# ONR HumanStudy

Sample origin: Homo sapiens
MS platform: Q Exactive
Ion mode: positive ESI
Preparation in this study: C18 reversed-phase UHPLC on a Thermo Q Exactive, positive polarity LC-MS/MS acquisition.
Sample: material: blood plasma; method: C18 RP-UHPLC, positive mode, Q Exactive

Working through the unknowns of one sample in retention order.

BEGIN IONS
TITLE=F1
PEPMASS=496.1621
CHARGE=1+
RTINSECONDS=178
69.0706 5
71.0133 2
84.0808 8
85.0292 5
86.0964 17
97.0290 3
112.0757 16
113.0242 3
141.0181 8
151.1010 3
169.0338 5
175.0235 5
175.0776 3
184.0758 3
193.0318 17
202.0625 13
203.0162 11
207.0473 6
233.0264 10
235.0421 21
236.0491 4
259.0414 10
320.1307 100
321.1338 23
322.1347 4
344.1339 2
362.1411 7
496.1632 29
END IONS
Mass differences fit C6H8O6 to 320.1307. Low-mass fragments fit 86.0964 C5H12N+, 84.0808 C5H10N+. Formula candidates: C23H30NO9S+ (97% of fragment height).

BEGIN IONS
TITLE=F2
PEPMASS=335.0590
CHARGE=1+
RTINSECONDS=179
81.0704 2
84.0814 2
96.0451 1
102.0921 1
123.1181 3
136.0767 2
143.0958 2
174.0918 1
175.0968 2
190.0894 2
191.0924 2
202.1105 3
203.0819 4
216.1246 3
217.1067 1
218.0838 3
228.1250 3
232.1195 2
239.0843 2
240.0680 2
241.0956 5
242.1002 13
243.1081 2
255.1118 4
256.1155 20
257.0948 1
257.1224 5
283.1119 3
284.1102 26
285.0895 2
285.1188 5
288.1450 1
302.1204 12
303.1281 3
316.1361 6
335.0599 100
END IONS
Low-mass fragments fit 84.0814 C5H10N+, 81.0704 C6H9+.

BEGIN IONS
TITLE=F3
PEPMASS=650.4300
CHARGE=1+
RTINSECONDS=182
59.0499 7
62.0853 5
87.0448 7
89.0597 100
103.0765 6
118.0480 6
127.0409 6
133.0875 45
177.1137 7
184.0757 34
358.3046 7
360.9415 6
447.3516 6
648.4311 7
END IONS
Low-mass fragments fit 89.0597 C4H9O2+, 87.0448 C4H7O2+, 59.0499 C3H7O+. Often a marker: 89.0597 (polyethylene glycol unit); isomers are possible.
